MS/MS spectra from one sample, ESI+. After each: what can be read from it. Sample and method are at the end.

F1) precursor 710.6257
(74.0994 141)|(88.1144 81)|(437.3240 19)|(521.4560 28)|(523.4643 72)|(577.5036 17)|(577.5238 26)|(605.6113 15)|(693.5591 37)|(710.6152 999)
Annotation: Ion formula probably C43H84NO6+. Observed at 501 s.

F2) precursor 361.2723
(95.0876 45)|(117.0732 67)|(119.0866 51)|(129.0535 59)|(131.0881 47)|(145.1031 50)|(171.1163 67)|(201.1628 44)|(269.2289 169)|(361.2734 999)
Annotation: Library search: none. No formula scored well. Low-mass fragments fit 119.0866 C9H11+. Observed at 502 s.

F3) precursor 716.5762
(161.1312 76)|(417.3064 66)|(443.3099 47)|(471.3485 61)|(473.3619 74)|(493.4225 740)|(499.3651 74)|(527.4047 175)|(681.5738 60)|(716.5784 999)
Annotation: Ion formula probably C44H78NO6+. Observed at 503 s.
Assigned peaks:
- 471.3485 = C30H47O4+
- 473.3619 = C30H49O4+
- 493.4225 = C31H57O4+
- 499.3651 = C31H49NO4+•
- 716.5784 = C44H78NO6+ precursor

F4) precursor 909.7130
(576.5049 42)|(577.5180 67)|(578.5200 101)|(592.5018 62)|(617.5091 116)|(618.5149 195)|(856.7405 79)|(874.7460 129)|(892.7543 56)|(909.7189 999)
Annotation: The ion is C55H98NaO8+. This ion alone may not settle the call. Observed at 504 s.

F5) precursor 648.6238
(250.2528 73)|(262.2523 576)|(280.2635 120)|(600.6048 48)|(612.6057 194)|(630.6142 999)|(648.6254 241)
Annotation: The ion is C42H82NO3+. Observed at 507 s.

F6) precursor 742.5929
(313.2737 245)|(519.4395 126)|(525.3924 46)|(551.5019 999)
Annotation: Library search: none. Ranked ion formulas (unconfirmed): C46H80NO6+ 0.56. Top candidate: [M+NH4]+ of C46H76O6. If C46H80NO6+: assigned ions: 551.5019 C35H67O4+, 525.3924 C34H53O4+, 519.4395 C33H59O4+, 313.2737 C19H37O3+. Observed at 508 s.

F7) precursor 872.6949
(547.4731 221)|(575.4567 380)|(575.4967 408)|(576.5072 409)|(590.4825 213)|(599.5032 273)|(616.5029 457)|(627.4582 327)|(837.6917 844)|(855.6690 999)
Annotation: Ion formula probably C51H95NNaO8+. This ion alone may not settle the call. (p = 0.80). Observed at 508 s.
Assigned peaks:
- 575.4567 = C35H61NO5+•
- 590.4825 = C36H64NO5+
- 627.4582 = C37H64NaO6+
- 855.6690 = C51H92NaO8+ (loss of NH3)

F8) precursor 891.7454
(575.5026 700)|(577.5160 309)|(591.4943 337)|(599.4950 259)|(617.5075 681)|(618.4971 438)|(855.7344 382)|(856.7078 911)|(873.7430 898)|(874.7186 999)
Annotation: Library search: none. No formula scored well. Losses from the precursor: H2O to 873.7430, 2 H2O to 855.7344. Observed at 508 s.

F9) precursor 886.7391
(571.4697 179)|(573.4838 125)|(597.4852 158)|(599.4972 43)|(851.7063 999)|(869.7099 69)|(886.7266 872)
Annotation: The ion is C55H100NO7+. Observed at 511 s.

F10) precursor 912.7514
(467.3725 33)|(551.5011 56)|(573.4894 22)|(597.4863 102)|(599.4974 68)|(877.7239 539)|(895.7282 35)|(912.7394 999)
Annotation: Ion formula probably C57H102NO7+. Observed at 516 s.
Assigned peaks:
- 467.3725 = C28H51O5+
- 551.5011 = C35H67O4+
- 573.4894 = C37H65O4+
- 597.4863 = C39H65O4+
- 877.7239 = C57H97O6+ (loss of H2O + NH3)

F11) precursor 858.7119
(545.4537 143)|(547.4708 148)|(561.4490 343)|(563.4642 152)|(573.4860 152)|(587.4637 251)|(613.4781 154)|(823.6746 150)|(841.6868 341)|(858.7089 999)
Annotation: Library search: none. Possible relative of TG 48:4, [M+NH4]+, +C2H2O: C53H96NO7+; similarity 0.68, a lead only. No formula scored well. Observed at 518 s.

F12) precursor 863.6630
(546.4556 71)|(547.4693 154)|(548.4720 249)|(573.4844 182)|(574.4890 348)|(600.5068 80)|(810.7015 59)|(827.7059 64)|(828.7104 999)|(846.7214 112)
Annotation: Ion formula probably C53H92NaO7+. This ion alone may not settle the call. Much of the strong signal is not assigned to this ion. Observed at 518 s.

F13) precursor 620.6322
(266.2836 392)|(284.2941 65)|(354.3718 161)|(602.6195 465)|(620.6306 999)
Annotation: The ion is C41H82NO2+. Likely class: Sphingolipids. (p = 1.00). Observed at 520 s.
Assigned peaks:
- 266.2836 = C18H36N+
- 284.2941 = C18H38NO+
- 354.3718 = C23H48NO+
- 620.6306 = C41H82NO2+ precursor
Candidates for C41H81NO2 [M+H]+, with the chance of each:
- CCCCCCCCCCCCCC=CC(O)C(C)NC(=O)CCCCCCCCCCCCCCCCCCCCCC (in silico) 0.21
- none of these 0.79

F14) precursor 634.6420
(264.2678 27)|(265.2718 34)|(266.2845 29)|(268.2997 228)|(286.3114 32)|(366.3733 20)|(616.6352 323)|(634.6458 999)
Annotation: Likely formula C42H83NO2 ([M+H]+, ion C42H84NO2+). Observed at 528 s.

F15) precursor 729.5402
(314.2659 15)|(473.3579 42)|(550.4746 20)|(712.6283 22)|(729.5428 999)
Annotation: The ion is C43H78KO6+. This ion alone may not settle the call. Observed at 528 s.

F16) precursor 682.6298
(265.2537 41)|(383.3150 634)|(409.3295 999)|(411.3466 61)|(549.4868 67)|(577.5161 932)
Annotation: Ion formula probably C42H84NO5+. Much of the strong signal is not assigned to this ion. Observed at 530 s.

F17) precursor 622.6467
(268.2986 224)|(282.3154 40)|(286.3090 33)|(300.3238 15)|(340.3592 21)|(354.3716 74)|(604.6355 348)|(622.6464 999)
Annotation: Likely formula C41H83NO2 ([M+H]+, ion C41H84NO2+). Observed at 538 s.

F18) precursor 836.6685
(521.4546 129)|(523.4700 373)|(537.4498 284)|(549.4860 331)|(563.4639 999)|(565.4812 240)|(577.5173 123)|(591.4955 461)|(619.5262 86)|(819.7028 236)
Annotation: Ion formula probably C53H90NO6+. Observed at 544 s.
Assigned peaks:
- 521.4546 = C33H61O4+
- 523.4700 = C33H63O4+
- 537.4498 = C33H61O5+
- 549.4860 = C35H65O4+
- 563.4639 = C35H63O5+
- 565.4812 = C35H65O5+
- 577.5173 = C37H69O4+
- 591.4955 = C37H67O5+
- 619.5262 = C39H71O5+

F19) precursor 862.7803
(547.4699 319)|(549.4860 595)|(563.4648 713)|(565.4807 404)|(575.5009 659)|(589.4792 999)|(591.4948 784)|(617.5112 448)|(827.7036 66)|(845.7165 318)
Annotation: Ion formula probably C54H104NO6+. (p = 0.70). Observed at 544 s.
Assigned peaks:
- 547.4699 = C35H63O4+
- 549.4860 = C35H65O4+
- 563.4648 = C35H63O5+
- 565.4807 = C35H65O5+
- 575.5009 = C37H67O4+
- 591.4948 = C37H67O5+

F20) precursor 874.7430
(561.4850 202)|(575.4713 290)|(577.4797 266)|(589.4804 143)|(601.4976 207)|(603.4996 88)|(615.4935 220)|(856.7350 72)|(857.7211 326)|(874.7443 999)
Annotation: Ion formula probably C54H100NO7+. Likely class: Glycerolipids. (p = 0.86). Observed at 544 s.
Assigned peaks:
- 561.4850 = C36H65O4+
- 575.4713 = C36H63O5+
- 577.4797 = C36H65O5+
- 589.4804 = C37H65O5+
- 603.4996 = C38H67O5+
- 856.7350 = C54H98NO6+ (loss of H2O)
- 857.7211 = C54H97O7+ (loss of NH3)
- 874.7443 = C54H100NO7+ precursor

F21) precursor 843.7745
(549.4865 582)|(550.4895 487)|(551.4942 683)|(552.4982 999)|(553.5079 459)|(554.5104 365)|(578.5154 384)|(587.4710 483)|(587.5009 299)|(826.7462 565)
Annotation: Ion formula probably C55H103O5+. Observed at 553 s.

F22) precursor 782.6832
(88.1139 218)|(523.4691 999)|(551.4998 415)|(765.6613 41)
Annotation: Ion formula probably C47H92NO7+. Observed at 561 s.
Assigned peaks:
- 523.4691 = C33H63O4+
- 765.6613 = C47H89O7+ (loss of NH3)

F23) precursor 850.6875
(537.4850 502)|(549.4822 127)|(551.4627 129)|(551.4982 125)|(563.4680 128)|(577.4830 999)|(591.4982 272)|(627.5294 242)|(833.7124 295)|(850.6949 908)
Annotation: Ion formula probably C54H92NO6+. Observed at 564 s.
Assigned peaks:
- 537.4850 = C34H65O4+
- 563.4680 = C35H63O5+
- 577.4830 = C36H65O5+
- 591.4982 = C37H67O5+
- 850.6949 = C54H92NO6+ precursor

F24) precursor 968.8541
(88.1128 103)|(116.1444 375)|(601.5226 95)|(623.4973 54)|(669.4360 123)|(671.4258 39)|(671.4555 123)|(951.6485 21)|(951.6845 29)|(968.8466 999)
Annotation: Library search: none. No formula scored well. Low-mass fragments fit 116.1444 C7H18N+, 88.1128 C5H14N+. Observed at 596 s.

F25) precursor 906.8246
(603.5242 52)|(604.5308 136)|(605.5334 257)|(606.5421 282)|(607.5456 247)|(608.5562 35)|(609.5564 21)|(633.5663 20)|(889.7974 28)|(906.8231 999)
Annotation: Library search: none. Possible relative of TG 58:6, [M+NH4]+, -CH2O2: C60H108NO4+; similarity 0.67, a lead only. No formula scored well. Observed at 647 s.

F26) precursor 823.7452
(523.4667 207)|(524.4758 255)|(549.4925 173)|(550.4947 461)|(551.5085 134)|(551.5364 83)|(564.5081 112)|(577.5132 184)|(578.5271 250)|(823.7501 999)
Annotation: Ion formula probably C50H99N2O6+. (p = 0.65). Observed at 650 s.
Assigned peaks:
- 577.5132 = C32H69N2O6+
- 823.7501 = C50H99N2O6+ precursor

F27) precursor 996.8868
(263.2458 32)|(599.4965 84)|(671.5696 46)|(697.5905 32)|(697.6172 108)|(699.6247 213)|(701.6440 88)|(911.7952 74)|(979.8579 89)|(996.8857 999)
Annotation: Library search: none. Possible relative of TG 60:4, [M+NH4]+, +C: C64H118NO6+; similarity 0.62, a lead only. No formula scored well. Observed at 659 s.

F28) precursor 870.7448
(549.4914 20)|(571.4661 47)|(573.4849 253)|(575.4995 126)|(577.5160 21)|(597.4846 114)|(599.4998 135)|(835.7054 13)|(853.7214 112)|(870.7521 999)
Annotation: The ion is C55H100NO6+. Observed at 668 s.

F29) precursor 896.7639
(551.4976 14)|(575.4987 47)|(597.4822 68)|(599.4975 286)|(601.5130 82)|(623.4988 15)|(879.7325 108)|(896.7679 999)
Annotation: The ion is C57H102NO6+. A better scan would help confirm this. Observed at 668 s.

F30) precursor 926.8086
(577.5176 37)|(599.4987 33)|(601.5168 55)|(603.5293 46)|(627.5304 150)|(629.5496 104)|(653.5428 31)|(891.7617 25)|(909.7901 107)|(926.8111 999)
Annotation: The ion is C59H108NO6+. Likely class: Glycerolipids. (p = 0.99). Observed at 669 s.
Assigned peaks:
- 577.5176 = C37H69O4+
- 601.5168 = C39H69O4+
- 629.5496 = C41H73O4+
- 653.5428 = C42H71NO4+•
- 909.7901 = C59H105O6+ (loss of NH3)
- 926.8111 = C59H108NO6+ precursor

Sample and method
Organism: Homo sapiens
Material: white adipose tissue
Treatment: vehicle control (untreated)
Method: positive ion mode
Data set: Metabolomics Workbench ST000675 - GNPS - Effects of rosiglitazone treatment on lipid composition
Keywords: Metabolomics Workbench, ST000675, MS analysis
